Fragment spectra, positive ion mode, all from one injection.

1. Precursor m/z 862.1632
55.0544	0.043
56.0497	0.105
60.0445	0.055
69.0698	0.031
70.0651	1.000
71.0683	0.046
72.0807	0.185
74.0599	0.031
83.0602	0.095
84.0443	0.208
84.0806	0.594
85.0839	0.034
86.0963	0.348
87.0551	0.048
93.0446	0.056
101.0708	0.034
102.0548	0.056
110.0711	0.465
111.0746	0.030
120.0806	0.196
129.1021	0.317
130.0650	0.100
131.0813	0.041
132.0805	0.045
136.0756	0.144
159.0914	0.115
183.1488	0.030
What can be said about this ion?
By mass alone: 159.0914 C10H11N2+, 130.0650 C9H8N+, 110.0711 C5H8N3+, 102.0548 C4H8NO2+, 93.0446 C5H5N2+, 86.0963 C5H12N+, 84.0806 C5H10N+, 84.0443 C4H6NO+, 83.0602 C4H7N2+, 72.0807 C4H10N+, 70.0651 C4H8N+, 60.0445 C2H6NO+, 56.0497 C3H6N+. Commonly read as 110.0711 (histidine immonium), 86.0963 (leucine or isoleucine immonium), 84.0806 (lysine or pipecolate immonium), though other structures fit. No confident formula. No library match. RT = 4.8 min

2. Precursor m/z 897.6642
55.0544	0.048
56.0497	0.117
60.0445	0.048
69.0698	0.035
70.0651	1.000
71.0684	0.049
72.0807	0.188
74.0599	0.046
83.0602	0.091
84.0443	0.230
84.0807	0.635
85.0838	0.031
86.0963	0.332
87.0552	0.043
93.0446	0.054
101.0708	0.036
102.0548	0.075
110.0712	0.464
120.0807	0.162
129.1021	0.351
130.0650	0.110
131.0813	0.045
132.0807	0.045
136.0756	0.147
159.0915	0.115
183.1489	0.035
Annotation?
By mass alone: 159.0915 C10H11N2+, 130.0650 C9H8N+, 110.0712 C5H8N3+, 102.0548 C4H8NO2+, 93.0446 C5H5N2+, 86.0963 C5H12N+, 84.0807 C5H10N+, 84.0443 C4H6NO+, 83.0602 C4H7N2+, 72.0807 C4H10N+, 70.0651 C4H8N+, 56.0497 C3H6N+. Commonly read as 110.0712 (histidine immonium), 86.0963 (leucine or isoleucine immonium), 84.0807 (lysine or pipecolate immonium), though other structures fit. No confident formula. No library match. RT = 4.8 min

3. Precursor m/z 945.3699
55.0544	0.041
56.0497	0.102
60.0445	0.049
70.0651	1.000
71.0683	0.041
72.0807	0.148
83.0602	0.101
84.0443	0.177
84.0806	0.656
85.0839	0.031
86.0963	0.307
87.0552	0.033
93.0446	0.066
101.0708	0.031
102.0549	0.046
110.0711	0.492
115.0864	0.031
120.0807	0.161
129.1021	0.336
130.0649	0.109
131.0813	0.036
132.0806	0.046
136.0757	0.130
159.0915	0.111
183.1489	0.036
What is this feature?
By mass alone: 159.0915 C10H11N2+, 130.0649 C9H8N+, 110.0711 C5H8N3+, 93.0446 C5H5N2+, 86.0963 C5H12N+, 84.0806 C5H10N+, 84.0443 C4H6NO+, 83.0602 C4H7N2+, 72.0807 C4H10N+, 70.0651 C4H8N+, 56.0497 C3H6N+. Commonly read as 110.0711 (histidine immonium), 86.0963 (leucine or isoleucine immonium), 84.0806 (lysine or pipecolate immonium), though other structures fit. No confident formula. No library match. RT = 4.8 min

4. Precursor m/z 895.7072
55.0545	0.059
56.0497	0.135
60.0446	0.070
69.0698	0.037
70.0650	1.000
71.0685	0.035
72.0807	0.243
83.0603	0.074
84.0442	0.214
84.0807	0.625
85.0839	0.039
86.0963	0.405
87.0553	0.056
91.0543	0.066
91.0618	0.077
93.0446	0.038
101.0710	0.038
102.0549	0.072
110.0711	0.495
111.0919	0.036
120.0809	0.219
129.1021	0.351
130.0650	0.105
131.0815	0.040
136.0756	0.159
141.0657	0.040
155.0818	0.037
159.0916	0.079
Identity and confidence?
By mass alone: 159.0916 C10H11N2+, 130.0650 C9H8N+, 110.0711 C5H8N3+, 102.0549 C4H8NO2+, 91.0543 C7H7+, 87.0553 C3H7N2O+, 86.0963 C5H12N+, 84.0807 C5H10N+, 84.0442 C4H6NO+, 83.0603 C4H7N2+, 72.0807 C4H10N+, 70.0650 C4H8N+, 60.0446 C2H6NO+, 56.0497 C3H6N+, 55.0545 C4H7+. Commonly read as 110.0711 (histidine immonium), 86.0963 (leucine or isoleucine immonium), 84.0807 (lysine or pipecolate immonium), though other structures fit. No confident formula. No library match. RT = 4.8 min

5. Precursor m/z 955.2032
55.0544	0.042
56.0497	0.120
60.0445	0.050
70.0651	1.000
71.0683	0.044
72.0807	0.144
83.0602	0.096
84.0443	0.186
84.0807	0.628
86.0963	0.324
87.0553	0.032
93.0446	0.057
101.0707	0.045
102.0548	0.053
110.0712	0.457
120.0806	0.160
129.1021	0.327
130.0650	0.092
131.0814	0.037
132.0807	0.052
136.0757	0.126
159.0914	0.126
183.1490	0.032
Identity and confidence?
By mass alone: 159.0914 C10H11N2+, 132.0807 C9H10N+, 130.0650 C9H8N+, 110.0712 C5H8N3+, 102.0548 C4H8NO2+, 93.0446 C5H5N2+, 86.0963 C5H12N+, 84.0807 C5H10N+, 84.0443 C4H6NO+, 83.0602 C4H7N2+, 72.0807 C4H10N+, 70.0651 C4H8N+, 60.0445 C2H6NO+, 56.0497 C3H6N+. Commonly read as 110.0712 (histidine immonium), 86.0963 (leucine or isoleucine immonium), 84.0807 (lysine or pipecolate immonium), though other structures fit. No confident formula. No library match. RT = 4.8 min

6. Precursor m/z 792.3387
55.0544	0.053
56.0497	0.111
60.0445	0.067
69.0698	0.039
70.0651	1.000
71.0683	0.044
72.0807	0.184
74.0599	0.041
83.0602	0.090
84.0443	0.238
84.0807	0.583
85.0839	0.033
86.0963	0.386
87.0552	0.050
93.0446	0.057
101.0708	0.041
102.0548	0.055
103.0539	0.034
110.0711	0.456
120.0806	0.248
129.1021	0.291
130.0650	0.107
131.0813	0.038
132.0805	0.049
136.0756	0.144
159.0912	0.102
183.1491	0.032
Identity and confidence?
By mass alone: 159.0912 C10H11N2+, 130.0650 C9H8N+, 110.0711 C5H8N3+, 102.0548 C4H8NO2+, 93.0446 C5H5N2+, 86.0963 C5H12N+, 84.0807 C5H10N+, 84.0443 C4H6NO+, 83.0602 C4H7N2+, 72.0807 C4H10N+, 70.0651 C4H8N+, 60.0445 C2H6NO+, 56.0497 C3H6N+, 55.0544 C4H7+. Commonly read as 110.0711 (histidine immonium), 86.0963 (leucine or isoleucine immonium), 84.0807 (lysine or pipecolate immonium), though other structures fit. No confident formula. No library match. RT = 4.9 min

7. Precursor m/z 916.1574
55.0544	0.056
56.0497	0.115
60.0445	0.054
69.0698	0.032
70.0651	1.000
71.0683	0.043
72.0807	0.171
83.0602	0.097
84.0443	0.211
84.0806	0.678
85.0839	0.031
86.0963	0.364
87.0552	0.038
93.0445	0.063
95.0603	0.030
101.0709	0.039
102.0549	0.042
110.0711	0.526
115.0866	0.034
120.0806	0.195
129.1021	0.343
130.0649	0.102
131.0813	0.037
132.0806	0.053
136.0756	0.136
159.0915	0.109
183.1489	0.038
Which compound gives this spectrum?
By mass alone: 159.0915 C10H11N2+, 132.0806 C9H10N+, 130.0649 C9H8N+, 110.0711 C5H8N3+, 93.0445 C5H5N2+, 86.0963 C5H12N+, 84.0806 C5H10N+, 84.0443 C4H6NO+, 83.0602 C4H7N2+, 72.0807 C4H10N+, 70.0651 C4H8N+, 60.0445 C2H6NO+, 56.0497 C3H6N+, 55.0544 C4H7+. Commonly read as 110.0711 (histidine immonium), 86.0963 (leucine or isoleucine immonium), 84.0806 (lysine or pipecolate immonium), though other structures fit. No confident formula. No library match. RT = 4.9 min

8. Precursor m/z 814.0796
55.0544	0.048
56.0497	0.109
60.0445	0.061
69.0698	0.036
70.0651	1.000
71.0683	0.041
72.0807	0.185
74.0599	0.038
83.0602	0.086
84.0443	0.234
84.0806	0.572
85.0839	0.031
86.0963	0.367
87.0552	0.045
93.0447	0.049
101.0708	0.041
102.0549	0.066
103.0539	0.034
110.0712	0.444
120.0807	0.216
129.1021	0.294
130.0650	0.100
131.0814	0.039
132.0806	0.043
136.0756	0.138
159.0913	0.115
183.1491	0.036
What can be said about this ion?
By mass alone: 159.0913 C10H11N2+, 130.0650 C9H8N+, 110.0712 C5H8N3+, 102.0549 C4H8NO2+, 86.0963 C5H12N+, 84.0806 C5H10N+, 84.0443 C4H6NO+, 83.0602 C4H7N2+, 72.0807 C4H10N+, 70.0651 C4H8N+, 60.0445 C2H6NO+, 56.0497 C3H6N+. Commonly read as 110.0712 (histidine immonium), 86.0963 (leucine or isoleucine immonium), 84.0806 (lysine or pipecolate immonium), though other structures fit. No confident formula. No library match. RT = 4.9 min

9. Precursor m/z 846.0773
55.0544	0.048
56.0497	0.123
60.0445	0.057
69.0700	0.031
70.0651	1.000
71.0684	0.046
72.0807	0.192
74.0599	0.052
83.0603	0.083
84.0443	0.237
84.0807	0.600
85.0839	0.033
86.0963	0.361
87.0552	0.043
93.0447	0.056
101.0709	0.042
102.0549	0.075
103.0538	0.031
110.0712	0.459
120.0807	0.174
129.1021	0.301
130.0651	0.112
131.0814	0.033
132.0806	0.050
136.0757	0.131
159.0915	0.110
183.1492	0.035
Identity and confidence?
By mass alone: 159.0915 C10H11N2+, 132.0806 C9H10N+, 130.0651 C9H8N+, 110.0712 C5H8N3+, 102.0549 C4H8NO2+, 93.0447 C5H5N2+, 86.0963 C5H12N+, 84.0807 C5H10N+, 84.0443 C4H6NO+, 83.0603 C4H7N2+, 74.0599 C3H8NO+, 72.0807 C4H10N+, 70.0651 C4H8N+, 60.0445 C2H6NO+, 56.0497 C3H6N+. Commonly read as 110.0712 (histidine immonium), 86.0963 (leucine or isoleucine immonium), 84.0807 (lysine or pipecolate immonium), though other structures fit. No confident formula. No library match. RT = 4.9 min

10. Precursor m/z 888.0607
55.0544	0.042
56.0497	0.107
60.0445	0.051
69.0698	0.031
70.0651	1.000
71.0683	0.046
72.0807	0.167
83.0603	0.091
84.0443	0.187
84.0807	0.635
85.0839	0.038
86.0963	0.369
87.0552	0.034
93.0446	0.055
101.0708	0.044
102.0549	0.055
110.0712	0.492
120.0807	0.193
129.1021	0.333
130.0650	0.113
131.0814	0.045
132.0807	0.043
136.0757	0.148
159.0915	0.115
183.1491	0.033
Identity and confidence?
By mass alone: 159.0915 C10H11N2+, 130.0650 C9H8N+, 110.0712 C5H8N3+, 102.0549 C4H8NO2+, 93.0446 C5H5N2+, 86.0963 C5H12N+, 84.0807 C5H10N+, 84.0443 C4H6NO+, 83.0603 C4H7N2+, 72.0807 C4H10N+, 70.0651 C4H8N+, 60.0445 C2H6NO+, 56.0497 C3H6N+. Commonly read as 110.0712 (histidine immonium), 86.0963 (leucine or isoleucine immonium), 84.0807 (lysine or pipecolate immonium), though other structures fit. No confident formula. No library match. RT = 4.9 min

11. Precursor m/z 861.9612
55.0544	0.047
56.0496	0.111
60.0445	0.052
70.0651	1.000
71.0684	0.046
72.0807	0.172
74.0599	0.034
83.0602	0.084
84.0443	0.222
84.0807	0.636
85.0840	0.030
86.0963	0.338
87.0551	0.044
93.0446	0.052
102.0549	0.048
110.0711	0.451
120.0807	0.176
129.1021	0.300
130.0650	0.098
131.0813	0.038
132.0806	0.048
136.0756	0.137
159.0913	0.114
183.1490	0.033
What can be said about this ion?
By mass alone: 159.0913 C10H11N2+, 130.0650 C9H8N+, 110.0711 C5H8N3+, 93.0446 C5H5N2+, 86.0963 C5H12N+, 84.0807 C5H10N+, 84.0443 C4H6NO+, 83.0602 C4H7N2+, 72.0807 C4H10N+, 70.0651 C4H8N+, 60.0445 C2H6NO+, 56.0496 C3H6N+. Commonly read as 110.0711 (histidine immonium), 86.0963 (leucine or isoleucine immonium), 84.0807 (lysine or pipecolate immonium), though other structures fit. No confident formula. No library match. RT = 4.9 min

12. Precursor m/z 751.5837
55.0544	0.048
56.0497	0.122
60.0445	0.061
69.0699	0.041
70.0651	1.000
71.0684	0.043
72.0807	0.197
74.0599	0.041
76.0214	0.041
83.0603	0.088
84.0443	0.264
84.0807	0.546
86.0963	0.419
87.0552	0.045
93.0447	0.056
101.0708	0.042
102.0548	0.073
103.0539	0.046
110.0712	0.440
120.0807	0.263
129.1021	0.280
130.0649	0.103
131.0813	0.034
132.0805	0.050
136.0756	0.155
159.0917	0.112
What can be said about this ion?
By mass alone: 159.0917 C10H11N2+, 130.0649 C9H8N+, 110.0712 C5H8N3+, 102.0548 C4H8NO2+, 93.0447 C5H5N2+, 86.0963 C5H12N+, 84.0807 C5H10N+, 84.0443 C4H6NO+, 83.0603 C4H7N2+, 72.0807 C4H10N+, 70.0651 C4H8N+, 60.0445 C2H6NO+, 56.0497 C3H6N+. Commonly read as 110.0712 (histidine immonium), 86.0963 (leucine or isoleucine immonium), 84.0807 (lysine or pipecolate immonium), though other structures fit. No confident formula. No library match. RT = 4.9 min

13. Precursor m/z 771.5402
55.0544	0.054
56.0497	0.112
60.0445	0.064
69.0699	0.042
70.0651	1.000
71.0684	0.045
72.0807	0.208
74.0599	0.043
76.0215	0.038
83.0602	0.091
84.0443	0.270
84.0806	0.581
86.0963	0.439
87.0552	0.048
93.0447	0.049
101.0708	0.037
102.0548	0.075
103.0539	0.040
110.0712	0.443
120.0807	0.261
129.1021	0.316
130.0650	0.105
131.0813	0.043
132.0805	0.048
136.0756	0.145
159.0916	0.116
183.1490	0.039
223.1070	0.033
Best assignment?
By mass alone: 159.0916 C10H11N2+, 130.0650 C9H8N+, 110.0712 C5H8N3+, 102.0548 C4H8NO2+, 86.0963 C5H12N+, 84.0806 C5H10N+, 84.0443 C4H6NO+, 83.0602 C4H7N2+, 72.0807 C4H10N+, 70.0651 C4H8N+, 60.0445 C2H6NO+, 56.0497 C3H6N+, 55.0544 C4H7+. Commonly read as 110.0712 (histidine immonium), 86.0963 (leucine or isoleucine immonium), 84.0806 (lysine or pipecolate immonium), though other structures fit. No confident formula. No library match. RT = 4.9 min

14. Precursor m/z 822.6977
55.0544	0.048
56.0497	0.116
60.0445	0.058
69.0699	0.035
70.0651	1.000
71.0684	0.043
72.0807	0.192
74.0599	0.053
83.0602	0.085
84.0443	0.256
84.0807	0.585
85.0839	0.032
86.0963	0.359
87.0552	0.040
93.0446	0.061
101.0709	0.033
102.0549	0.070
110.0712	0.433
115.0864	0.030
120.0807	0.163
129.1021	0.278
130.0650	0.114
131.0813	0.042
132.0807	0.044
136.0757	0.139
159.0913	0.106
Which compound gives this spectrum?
By mass alone: 159.0913 C10H11N2+, 130.0650 C9H8N+, 110.0712 C5H8N3+, 102.0549 C4H8NO2+, 93.0446 C5H5N2+, 86.0963 C5H12N+, 84.0807 C5H10N+, 84.0443 C4H6NO+, 83.0602 C4H7N2+, 74.0599 C3H8NO+, 72.0807 C4H10N+, 70.0651 C4H8N+, 60.0445 C2H6NO+, 56.0497 C3H6N+. Commonly read as 110.0712 (histidine immonium), 86.0963 (leucine or isoleucine immonium), 84.0807 (lysine or pipecolate immonium), though other structures fit. No confident formula. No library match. RT = 4.9 min

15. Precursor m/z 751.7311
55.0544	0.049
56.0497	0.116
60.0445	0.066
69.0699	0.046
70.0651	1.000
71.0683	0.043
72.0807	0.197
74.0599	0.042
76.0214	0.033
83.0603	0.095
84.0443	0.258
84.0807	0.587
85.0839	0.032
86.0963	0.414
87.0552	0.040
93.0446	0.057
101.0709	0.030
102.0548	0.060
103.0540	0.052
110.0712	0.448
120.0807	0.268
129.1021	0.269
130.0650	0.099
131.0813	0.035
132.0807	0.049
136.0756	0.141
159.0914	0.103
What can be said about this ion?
By mass alone: 159.0914 C10H11N2+, 130.0650 C9H8N+, 110.0712 C5H8N3+, 103.0540 C8H7+, 102.0548 C4H8NO2+, 93.0446 C5H5N2+, 86.0963 C5H12N+, 84.0807 C5H10N+, 84.0443 C4H6NO+, 83.0603 C4H7N2+, 72.0807 C4H10N+, 70.0651 C4H8N+, 60.0445 C2H6NO+, 56.0497 C3H6N+. Commonly read as 110.0712 (histidine immonium), 86.0963 (leucine or isoleucine immonium), 84.0807 (lysine or pipecolate immonium), though other structures fit. No confident formula. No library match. RT = 4.9 min

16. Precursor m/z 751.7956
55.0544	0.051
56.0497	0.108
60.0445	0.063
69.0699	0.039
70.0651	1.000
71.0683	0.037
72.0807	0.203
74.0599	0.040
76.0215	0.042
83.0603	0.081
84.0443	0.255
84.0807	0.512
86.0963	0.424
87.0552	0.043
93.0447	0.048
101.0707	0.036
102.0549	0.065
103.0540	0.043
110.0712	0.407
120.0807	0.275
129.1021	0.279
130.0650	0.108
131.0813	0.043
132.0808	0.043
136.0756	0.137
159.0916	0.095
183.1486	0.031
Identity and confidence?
By mass alone: 159.0916 C10H11N2+, 130.0650 C9H8N+, 110.0712 C5H8N3+, 102.0549 C4H8NO2+, 86.0963 C5H12N+, 84.0807 C5H10N+, 84.0443 C4H6NO+, 83.0603 C4H7N2+, 72.0807 C4H10N+, 70.0651 C4H8N+, 60.0445 C2H6NO+, 56.0497 C3H6N+, 55.0544 C4H7+. Commonly read as 110.0712 (histidine immonium), 86.0963 (leucine or isoleucine immonium), 84.0807 (lysine or pipecolate immonium), though other structures fit. No confident formula. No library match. RT = 4.9 min

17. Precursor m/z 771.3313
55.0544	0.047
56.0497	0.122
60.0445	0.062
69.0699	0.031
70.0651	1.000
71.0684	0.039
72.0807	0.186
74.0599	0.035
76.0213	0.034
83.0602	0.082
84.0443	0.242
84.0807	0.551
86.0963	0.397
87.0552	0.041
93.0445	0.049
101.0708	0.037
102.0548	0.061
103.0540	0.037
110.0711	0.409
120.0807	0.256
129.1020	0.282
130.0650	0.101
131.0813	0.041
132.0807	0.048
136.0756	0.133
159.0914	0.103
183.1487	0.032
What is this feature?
By mass alone: 159.0914 C10H11N2+, 130.0650 C9H8N+, 110.0711 C5H8N3+, 102.0548 C4H8NO2+, 86.0963 C5H12N+, 84.0807 C5H10N+, 84.0443 C4H6NO+, 83.0602 C4H7N2+, 72.0807 C4H10N+, 70.0651 C4H8N+, 60.0445 C2H6NO+, 56.0497 C3H6N+. Commonly read as 110.0711 (histidine immonium), 86.0963 (leucine or isoleucine immonium), 84.0807 (lysine or pipecolate immonium), though other structures fit. No confident formula. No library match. RT = 4.9 min

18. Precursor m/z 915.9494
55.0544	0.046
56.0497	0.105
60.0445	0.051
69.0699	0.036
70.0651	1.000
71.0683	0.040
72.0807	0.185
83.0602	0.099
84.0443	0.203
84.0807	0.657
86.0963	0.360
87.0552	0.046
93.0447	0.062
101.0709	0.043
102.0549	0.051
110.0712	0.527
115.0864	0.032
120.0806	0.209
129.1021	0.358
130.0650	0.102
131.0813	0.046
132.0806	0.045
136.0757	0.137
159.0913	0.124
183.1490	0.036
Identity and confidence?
By mass alone: 159.0913 C10H11N2+, 130.0650 C9H8N+, 110.0712 C5H8N3+, 102.0549 C4H8NO2+, 93.0447 C5H5N2+, 86.0963 C5H12N+, 84.0807 C5H10N+, 84.0443 C4H6NO+, 83.0602 C4H7N2+, 72.0807 C4H10N+, 70.0651 C4H8N+, 60.0445 C2H6NO+, 56.0497 C3H6N+. Commonly read as 110.0712 (histidine immonium), 86.0963 (leucine or isoleucine immonium), 84.0807 (lysine or pipecolate immonium), though other structures fit. No confident formula. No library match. RT = 4.9 min

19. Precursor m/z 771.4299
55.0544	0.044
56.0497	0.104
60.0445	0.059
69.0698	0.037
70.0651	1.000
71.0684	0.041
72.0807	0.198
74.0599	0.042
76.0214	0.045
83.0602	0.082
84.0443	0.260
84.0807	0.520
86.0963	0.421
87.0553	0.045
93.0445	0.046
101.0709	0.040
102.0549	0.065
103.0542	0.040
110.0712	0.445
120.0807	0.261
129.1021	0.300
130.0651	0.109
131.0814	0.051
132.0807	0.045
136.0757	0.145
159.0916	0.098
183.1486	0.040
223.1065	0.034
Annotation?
By mass alone: 159.0916 C10H11N2+, 131.0814 C5H11N2O2+, 130.0651 C9H8N+, 110.0712 C5H8N3+, 102.0549 C4H8NO2+, 86.0963 C5H12N+, 84.0807 C5H10N+, 84.0443 C4H6NO+, 83.0602 C4H7N2+, 72.0807 C4H10N+, 70.0651 C4H8N+, 60.0445 C2H6NO+, 56.0497 C3H6N+. Commonly read as 110.0712 (histidine immonium), 86.0963 (leucine or isoleucine immonium), 84.0807 (lysine or pipecolate immonium), though other structures fit. No confident formula. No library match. RT = 4.9 min

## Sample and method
Species: Mus musculus
Mass spectrometer: Q Exactive
Genotype: wild type
Material: liver
Extract: 70% methanol
Project: BAAT knockout mouse metabolome
Keywords: Mouse, bile acid, BAAT
Accession: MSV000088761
